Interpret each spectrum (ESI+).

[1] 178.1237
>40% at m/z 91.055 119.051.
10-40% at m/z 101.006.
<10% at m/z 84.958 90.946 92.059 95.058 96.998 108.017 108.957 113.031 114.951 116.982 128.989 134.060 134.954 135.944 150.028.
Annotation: Composition C11H16NO+; not identified further. This scan alone may not settle the call. Retention time: 136 s.
Peak assignments: 91.055 = C7H7+ (C4H9NO lost); 119.051 = C8H7O+ (C3H9N lost); 134.060 = C8H8NO+ (C3H8 lost)

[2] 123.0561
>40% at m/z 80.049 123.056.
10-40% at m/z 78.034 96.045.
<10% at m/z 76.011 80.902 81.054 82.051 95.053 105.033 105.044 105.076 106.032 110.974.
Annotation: Likely Nicotinamide, NC(=O)c1cccnc1 (C6H6N2O, [M+H]+). Class: Pyridines and derivatives. Retention time: 121 s.
Ranked candidates for C6H6N2O [M+H]+: Nicotinamide, NC(=O)c1cccnc1, p=0.90; other, p=0.10
Peak assignments: 78.034 = C5H4N+ (CH3NO lost); 80.049 = C5H6N+ (HNCO lost); 96.045 = C5H6NO+ (HCN lost); 123.056 = C6H7N2O+ precursor

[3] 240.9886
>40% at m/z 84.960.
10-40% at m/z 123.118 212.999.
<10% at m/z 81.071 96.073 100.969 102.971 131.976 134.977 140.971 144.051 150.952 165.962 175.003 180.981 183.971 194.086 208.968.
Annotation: Reads as inorganic or metal-containing ion. This scan alone may not settle the call. Retention time: 95 s.

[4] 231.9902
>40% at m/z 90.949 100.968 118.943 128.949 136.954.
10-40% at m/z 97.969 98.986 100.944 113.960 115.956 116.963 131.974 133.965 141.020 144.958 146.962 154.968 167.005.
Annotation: Not annotated. Retention time: 110 s.

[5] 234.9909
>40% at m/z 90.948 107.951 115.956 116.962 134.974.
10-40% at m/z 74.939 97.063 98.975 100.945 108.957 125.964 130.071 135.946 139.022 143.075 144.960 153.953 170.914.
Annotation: Not annotated. Retention time: 66 s.

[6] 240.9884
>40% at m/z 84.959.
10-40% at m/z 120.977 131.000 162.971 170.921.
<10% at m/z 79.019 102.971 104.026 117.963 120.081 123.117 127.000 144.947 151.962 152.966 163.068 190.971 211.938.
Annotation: Reads as inorganic or metal-containing ion. This scan alone may not settle the call. Retention time: 64 s.

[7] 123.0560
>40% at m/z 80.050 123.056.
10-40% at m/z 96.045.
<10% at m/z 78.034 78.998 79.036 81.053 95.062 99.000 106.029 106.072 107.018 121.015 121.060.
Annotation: Likely Nicotinamide, NC(=O)c1cccnc1 (C6H6N2O, [M+H]+). Class: Pyridines and derivatives. Retention time: 50 s.
Ranked candidates for C6H6N2O [M+H]+: Nicotinamide, NC(=O)c1cccnc1, p=0.89; other, p=0.11
Peak assignments: 78.034 = C5H4N+ (CH3NO lost); 80.050 = C5H6N+ (HNCO lost); 96.045 = C5H6NO+ (HCN lost); 123.056 = C6H7N2O+ precursor

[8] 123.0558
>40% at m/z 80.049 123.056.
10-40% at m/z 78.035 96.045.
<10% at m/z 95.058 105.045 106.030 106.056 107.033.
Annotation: Likely Nicotinamide, NC(=O)c1cccnc1 (C6H6N2O, [M+H]+). Class: Pyridines and derivatives. Retention time: 117 s.
Ranked candidates for C6H6N2O [M+H]+: Nicotinamide, NC(=O)c1cccnc1, p=0.90; other, p=0.10
Peak assignments: 78.035 = C5H4N+ (CH3NO lost); 80.049 = C5H6N+ (HNCO lost); 96.045 = C5H6NO+ (HCN lost); 105.045 = C6H5N2+ (H2O lost); 106.030 = C6H4NO+ (NH3 lost); 123.056 = C6H7N2O+ precursor

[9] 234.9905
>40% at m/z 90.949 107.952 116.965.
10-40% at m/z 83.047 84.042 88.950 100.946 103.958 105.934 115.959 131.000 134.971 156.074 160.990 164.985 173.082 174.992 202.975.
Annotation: Losses from the precursor: C2H2O3 to 160.990. Retention time: 83 s.

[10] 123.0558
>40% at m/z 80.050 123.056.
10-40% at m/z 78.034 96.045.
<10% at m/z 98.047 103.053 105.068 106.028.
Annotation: Likely Nicotinamide, NC(=O)c1cccnc1 (C6H6N2O, [M+H]+). Class: Pyridines and derivatives. Retention time: 131 s.
Ranked candidates for C6H6N2O [M+H]+: Nicotinamide, NC(=O)c1cccnc1, p=0.90; other, p=0.10
Peak assignments: 78.034 = C5H4N+ (CH3NO lost); 80.050 = C5H6N+ (HNCO lost); 96.045 = C5H6NO+ (HCN lost); 123.056 = C6H7N2O+ precursor

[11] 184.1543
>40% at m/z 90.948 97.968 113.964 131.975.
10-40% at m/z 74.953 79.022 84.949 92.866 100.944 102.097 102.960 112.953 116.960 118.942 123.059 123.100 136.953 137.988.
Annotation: Reads as inorganic or metal-containing ion. Retention time: 64 s.

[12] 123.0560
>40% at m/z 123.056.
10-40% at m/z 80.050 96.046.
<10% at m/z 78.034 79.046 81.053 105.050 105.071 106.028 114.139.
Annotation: Likely Nicotinamide, NC(=O)c1cccnc1 (C6H6N2O, [M+H]+). Class: Pyridines and derivatives. Retention time: 104 s.
Ranked candidates for C6H6N2O [M+H]+: Nicotinamide, NC(=O)c1cccnc1, p=0.90; other, p=0.10
Peak assignments: 78.034 = C5H4N+ (CH3NO lost); 80.050 = C5H6N+ (HNCO lost); 96.046 = C5H6NO+ (HCN lost); 106.028 = C6H4NO+ (NH3 lost); 123.056 = C6H7N2O+ precursor

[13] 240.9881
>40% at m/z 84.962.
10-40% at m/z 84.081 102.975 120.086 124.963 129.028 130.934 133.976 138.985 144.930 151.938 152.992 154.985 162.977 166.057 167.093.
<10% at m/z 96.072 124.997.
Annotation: Reads as inorganic or metal-containing ion. This scan alone may not settle the call. Retention time: 99 s.

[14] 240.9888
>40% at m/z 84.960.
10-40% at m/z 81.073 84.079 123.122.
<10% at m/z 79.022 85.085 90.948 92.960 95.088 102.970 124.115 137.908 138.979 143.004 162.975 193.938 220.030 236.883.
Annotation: Reads as inorganic or metal-containing ion. This scan alone may not settle the call. Retention time: 98 s.

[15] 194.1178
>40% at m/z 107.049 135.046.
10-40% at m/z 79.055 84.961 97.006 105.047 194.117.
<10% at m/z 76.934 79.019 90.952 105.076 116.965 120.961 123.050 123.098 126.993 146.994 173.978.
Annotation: Composition C11H16NO2+; not identified further. This scan alone may not settle the call. Some main peaks are unassigned, so the spectrum may be mixed. Retention time: 136 s.

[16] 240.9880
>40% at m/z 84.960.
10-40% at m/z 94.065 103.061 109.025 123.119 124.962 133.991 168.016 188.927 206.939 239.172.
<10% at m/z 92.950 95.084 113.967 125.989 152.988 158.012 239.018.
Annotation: Reads as inorganic or metal-containing ion. This scan alone may not settle the call. Retention time: 94 s.

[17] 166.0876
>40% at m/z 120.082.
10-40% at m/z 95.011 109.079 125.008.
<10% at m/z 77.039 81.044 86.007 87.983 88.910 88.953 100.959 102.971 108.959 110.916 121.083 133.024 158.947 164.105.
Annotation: Ion C9H12NO2+, likely [M+H]+ of C9H11NO2; structure open. Retention time: 37 s.
Ranked candidates for C9H11NO2 [M+H]+: Phenylalanine, NC(Cc1ccccc1)C(=O)O, p=0.11; other, p=0.89
Peak assignments: 77.039 = C6H5+ (C3H7NO2 lost); 120.082 = C8H10N+ (CH2O2 lost)

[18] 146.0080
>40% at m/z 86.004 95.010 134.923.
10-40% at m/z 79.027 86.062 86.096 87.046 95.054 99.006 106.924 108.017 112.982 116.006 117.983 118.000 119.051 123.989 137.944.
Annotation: Unassigned. Retention time: 37 s.

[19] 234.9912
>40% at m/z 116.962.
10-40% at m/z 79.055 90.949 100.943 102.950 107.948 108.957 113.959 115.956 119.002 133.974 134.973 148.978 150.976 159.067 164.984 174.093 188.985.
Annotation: Losses from the precursor: CH2O2 to 188.985, C5H8O4 to 102.950. Low-mass fragments fit 79.055 C6H7+. Retention time: 119 s.

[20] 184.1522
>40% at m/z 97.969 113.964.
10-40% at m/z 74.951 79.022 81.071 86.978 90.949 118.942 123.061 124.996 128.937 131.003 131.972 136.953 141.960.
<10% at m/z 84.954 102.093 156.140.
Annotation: Unassigned. Retention time: 50 s.

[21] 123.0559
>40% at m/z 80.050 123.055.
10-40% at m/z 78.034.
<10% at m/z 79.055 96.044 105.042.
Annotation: Likely Nicotinamide, NC(=O)c1cccnc1 (C6H6N2O, [M+H]+). Class: Pyridines and derivatives. Retention time: 128 s.
Ranked candidates for C6H6N2O [M+H]+: Nicotinamide, NC(=O)c1cccnc1, p=0.89; other, p=0.11
Peak assignments: 78.034 = C5H4N+ (CH3NO lost); 80.050 = C5H6N+ (HNCO lost); 96.044 = C5H6NO+ (HCN lost); 123.055 = C6H7N2O+ precursor

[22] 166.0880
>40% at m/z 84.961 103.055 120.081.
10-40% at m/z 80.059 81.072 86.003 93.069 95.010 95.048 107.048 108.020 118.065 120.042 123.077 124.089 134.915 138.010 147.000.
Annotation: Ion C9H12NO2+, likely [M+H]+ of C9H11NO2; structure open. Retention time: 39 s.
Ranked candidates for C9H11NO2 [M+H]+: Phenylalanine, NC(Cc1ccccc1)C(=O)O, p=0.30; other, p=0.70
Peak assignments: 93.069 = C7H9+ (C2H3NO2 lost); 95.048 = C6H7O+ (C3H5NO lost); 103.055 = C8H7+ (CH5NO2 lost); 107.048 = C7H7O+ (C2H5NO lost); 118.065 = C8H8N+ (CH4O2 lost); 120.081 = C8H10N+ (CH2O2 lost)

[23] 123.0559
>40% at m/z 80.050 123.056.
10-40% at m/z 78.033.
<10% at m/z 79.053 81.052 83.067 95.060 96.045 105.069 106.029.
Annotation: Likely Nicotinamide, NC(=O)c1cccnc1 (C6H6N2O, [M+H]+). Class: Pyridines and derivatives. Retention time: 70 s.
Ranked candidates for C6H6N2O [M+H]+: Nicotinamide, NC(=O)c1cccnc1, p=0.90; other, p=0.10
Peak assignments: 78.033 = C5H4N+ (CH3NO lost); 80.050 = C5H6N+ (HNCO lost); 96.045 = C5H6NO+ (HCN lost); 106.029 = C6H4NO+ (NH3 lost); 123.056 = C6H7N2O+ precursor

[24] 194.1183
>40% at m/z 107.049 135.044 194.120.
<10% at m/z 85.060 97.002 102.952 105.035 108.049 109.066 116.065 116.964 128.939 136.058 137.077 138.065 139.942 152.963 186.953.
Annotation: Composition C11H16NO2+; not identified further. This scan alone may not settle the call. Retention time: 137 s.
Peak assignments: 107.049 = C7H7O+ (C4H9NO lost); 109.066 = C7H9O+ (C4H7NO lost); 135.044 = C8H7O2+ (C3H9N lost)

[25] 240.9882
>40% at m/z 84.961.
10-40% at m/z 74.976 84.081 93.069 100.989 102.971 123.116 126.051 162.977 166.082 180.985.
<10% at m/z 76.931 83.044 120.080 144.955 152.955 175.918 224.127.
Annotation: Reads as inorganic or metal-containing ion. This scan alone may not settle the call. Retention time: 112 s.

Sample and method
MS platform: maXis
Study design: Mice were infected with Leishmania major in the footpad, and infected and uninfected footpad tissue was collected to profile host metabolite changes in cutaneous leishmaniasis. Tissue was extracted with aqueous and organic solvents and analysed by untargeted LC-MS/MS.
This injection: run type: blank
Project: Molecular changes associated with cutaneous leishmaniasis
Keywords: Leishmania major, cutaneous leishmaniasis, footpads, cell culture, parasite
